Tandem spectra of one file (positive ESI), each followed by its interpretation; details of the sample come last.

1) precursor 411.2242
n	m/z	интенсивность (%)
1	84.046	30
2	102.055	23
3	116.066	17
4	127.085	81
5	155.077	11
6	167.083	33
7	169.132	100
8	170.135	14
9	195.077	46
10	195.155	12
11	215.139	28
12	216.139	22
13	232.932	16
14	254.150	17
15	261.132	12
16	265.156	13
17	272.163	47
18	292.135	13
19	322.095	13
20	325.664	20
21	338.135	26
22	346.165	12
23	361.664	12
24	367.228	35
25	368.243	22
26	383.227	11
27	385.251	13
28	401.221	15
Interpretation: Ion formula probably C19H31N4O6+. This scan alone may not settle the call. tR 2.9 min.

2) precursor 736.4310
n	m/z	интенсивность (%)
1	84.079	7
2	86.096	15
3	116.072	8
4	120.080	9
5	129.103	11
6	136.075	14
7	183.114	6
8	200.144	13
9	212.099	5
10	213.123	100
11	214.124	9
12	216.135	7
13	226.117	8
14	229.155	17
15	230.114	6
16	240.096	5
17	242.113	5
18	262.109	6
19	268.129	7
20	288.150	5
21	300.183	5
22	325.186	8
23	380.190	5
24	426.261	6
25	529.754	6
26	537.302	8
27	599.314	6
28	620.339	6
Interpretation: By mass alone: 129.103 C6H13N2O+, 120.080 C8H10N+, 86.096 C5H12N+. Possible markers: 86.096 (leucine or isoleucine immonium). tR 2.9 min.

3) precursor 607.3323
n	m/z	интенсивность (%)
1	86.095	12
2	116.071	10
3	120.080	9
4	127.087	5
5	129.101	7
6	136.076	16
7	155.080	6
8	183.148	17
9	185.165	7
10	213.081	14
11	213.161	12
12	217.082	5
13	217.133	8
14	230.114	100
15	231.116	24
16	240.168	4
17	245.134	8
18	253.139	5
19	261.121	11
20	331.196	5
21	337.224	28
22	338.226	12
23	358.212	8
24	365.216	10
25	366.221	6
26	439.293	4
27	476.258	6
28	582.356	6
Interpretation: By mass alone: 120.080 C8H10N+, 116.071 C5H10NO2+. tR 3.0 min.

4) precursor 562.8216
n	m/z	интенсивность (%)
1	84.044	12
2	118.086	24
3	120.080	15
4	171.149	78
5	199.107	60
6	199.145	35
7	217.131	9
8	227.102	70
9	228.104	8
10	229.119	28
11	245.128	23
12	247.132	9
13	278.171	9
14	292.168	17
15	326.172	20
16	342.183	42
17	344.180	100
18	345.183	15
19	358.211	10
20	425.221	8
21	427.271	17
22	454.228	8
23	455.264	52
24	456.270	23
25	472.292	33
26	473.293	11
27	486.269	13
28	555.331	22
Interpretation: By mass alone: 120.080 C8H10N+, 118.086 C5H12NO2+, 84.044 C4H6NO+. Possible markers: 120.080 (phenylalanine immonium). tR 3.1 min.

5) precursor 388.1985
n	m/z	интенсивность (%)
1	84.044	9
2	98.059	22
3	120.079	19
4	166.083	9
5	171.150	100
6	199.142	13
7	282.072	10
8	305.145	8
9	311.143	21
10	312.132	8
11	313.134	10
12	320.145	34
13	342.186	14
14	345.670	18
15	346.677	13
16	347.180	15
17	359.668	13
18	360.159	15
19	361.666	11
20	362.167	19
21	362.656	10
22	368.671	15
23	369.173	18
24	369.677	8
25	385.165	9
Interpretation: By mass alone: 171.150 C9H19N2O+, 84.044 C4H6NO+. tR 3.1 min.

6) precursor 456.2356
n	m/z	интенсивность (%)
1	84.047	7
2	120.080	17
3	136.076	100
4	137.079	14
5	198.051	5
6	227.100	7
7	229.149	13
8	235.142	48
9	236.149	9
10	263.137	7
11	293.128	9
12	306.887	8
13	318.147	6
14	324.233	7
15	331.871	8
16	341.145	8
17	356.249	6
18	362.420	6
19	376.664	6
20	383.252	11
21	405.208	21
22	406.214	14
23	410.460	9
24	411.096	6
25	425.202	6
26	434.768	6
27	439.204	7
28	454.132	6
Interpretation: By mass alone: 136.076 C8H10NO+, 120.080 C8H10N+. Possible markers: 136.076 (tyrosine immonium), 120.080 (phenylalanine immonium). tR 3.1 min.

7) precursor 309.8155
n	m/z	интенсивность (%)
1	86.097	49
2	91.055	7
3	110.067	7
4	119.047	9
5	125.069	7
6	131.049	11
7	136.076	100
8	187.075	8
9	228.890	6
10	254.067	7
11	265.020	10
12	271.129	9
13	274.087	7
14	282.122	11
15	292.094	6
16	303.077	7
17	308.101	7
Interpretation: By mass alone: 91.055 C7H7+, 86.097 C5H12N+. Possible markers: 86.097 (leucine or isoleucine immonium). tR 3.1 min.

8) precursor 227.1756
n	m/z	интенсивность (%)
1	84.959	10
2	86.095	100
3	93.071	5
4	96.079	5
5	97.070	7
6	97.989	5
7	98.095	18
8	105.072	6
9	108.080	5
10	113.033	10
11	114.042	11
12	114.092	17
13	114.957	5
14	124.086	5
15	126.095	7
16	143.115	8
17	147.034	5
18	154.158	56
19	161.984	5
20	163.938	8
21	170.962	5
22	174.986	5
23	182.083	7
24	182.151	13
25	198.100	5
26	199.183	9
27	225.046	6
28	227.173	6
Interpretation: Ion formula C12H23N2O2+; adduct and structure open. tR 3.2 min.

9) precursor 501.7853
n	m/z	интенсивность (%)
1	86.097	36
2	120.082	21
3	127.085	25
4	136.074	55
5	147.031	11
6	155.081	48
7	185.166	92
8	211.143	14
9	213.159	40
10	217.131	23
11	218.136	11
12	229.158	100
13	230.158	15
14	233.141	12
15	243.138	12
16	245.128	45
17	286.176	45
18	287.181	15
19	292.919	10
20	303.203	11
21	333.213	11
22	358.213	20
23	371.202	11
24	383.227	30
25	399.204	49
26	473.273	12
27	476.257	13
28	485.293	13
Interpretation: By mass alone: 120.082 C8H10N+, 86.097 C5H12N+. Possible markers: 120.082 (phenylalanine immonium), 86.097 (leucine or isoleucine immonium). tR 3.3 min.

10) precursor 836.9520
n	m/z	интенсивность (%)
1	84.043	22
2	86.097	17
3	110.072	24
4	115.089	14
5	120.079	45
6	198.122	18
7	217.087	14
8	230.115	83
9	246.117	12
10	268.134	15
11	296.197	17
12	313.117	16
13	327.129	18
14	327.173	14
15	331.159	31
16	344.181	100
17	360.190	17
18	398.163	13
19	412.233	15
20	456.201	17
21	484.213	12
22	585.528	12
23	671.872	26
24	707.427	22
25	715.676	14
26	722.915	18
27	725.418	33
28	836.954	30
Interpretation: No annotation. tR 3.3 min.

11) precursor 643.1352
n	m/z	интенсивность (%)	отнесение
1	86.097	18	C5H12N+
2	110.069	16	C3H9N3Na+
3	129.100	19
4	137.085	8
5	138.047	7
6	147.112	9	C6H15N2O2+
7	184.106	8	C6H15N3NaO2+
8	187.141	9
9	214.084	7
10	215.135	8
11	257.130	8
12	312.129	7
13	319.671	10
14	333.063	100
15	334.066	27
16	335.067	12
17	348.229	9
18	354.854	8
19	373.135	7
20	425.285	9
21	454.697	7
22	469.694	9
23	472.992	8	C15H10N6NaO7S2+
24	520.252	8
25	551.792	8
26	613.781	8
27	632.211	8
28	634.315	11
Interpretation: Ion formula probably C24H28N8NaO8S2+. This scan alone may not settle the call. Confidence 0.77. tR 3.4 min.

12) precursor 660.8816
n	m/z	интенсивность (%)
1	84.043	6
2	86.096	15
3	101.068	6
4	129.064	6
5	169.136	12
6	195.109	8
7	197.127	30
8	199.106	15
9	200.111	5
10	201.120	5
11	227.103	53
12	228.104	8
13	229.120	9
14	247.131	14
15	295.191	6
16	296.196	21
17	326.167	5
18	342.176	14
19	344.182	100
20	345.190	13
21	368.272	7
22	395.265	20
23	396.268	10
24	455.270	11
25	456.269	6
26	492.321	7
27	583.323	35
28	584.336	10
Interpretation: By mass alone: 86.096 C5H12N+, 84.043 C4H6NO+. Possible markers: 86.096 (leucine or isoleucine immonium). tR 3.4 min.

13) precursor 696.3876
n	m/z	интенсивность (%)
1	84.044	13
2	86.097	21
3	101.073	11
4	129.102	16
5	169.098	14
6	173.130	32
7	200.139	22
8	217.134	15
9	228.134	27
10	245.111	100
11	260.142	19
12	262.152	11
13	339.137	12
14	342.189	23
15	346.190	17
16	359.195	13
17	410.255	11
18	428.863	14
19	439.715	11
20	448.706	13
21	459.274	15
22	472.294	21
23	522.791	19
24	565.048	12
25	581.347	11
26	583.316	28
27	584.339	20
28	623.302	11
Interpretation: By mass alone: 86.097 C5H12N+, 84.044 C4H6NO+. Possible markers: 86.097 (leucine or isoleucine immonium). tR 3.5 min.

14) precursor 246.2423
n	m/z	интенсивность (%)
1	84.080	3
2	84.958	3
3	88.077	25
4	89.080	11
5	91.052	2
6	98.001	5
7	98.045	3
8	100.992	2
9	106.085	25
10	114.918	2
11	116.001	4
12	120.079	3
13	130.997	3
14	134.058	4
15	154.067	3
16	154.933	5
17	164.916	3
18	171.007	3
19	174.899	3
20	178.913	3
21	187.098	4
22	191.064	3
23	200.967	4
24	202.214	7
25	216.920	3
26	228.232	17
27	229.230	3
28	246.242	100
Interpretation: Ion formula C14H32NO2+; adduct and structure open. tR 3.6 min.

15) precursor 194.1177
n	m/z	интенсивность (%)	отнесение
1	77.039	5	C6H5+
2	84.955	5
3	105.068	4
4	107.049	33	C7H7O+ loss of C4H9NO
5	108.051	14
6	111.037	6
7	128.061	7
8	131.950	4
9	135.005	4
10	135.044	100	C8H7O2+ loss of C3H9N
11	136.047	5
12	137.050	5
13	145.930	7
14	153.019	7
15	165.016	6
16	186.939	6
17	192.173	5
18	194.116	14	C11H16NO2+ precursor
Interpretation: Ion formula C11H16NO2+; adduct and structure open. This scan alone may not settle the call. Confidence 0.98. tR 4.3 min.
Structure candidates for C11H16NO2 [M]+, most likely first: 0.24 (4-carboxyphenyl)methyl-trimethylazanium, C[N+](C)(C)Cc1ccc(C(=O)O)cc1 | 0.76 not listed

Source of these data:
Mass spectrometer: maXis
Preparation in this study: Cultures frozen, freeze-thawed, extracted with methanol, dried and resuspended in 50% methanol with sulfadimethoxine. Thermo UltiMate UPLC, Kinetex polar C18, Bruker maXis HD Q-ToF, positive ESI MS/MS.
Sample metadata: method: polar C18 reverse phase, positive ESI, maXis Q-ToF; extract: methanol; time: 72 h anaerobic incubation; run type: medium control; medium: reinforced clostridial medium with bile salts; strain: Clostridium cadaveris CC88A
Title: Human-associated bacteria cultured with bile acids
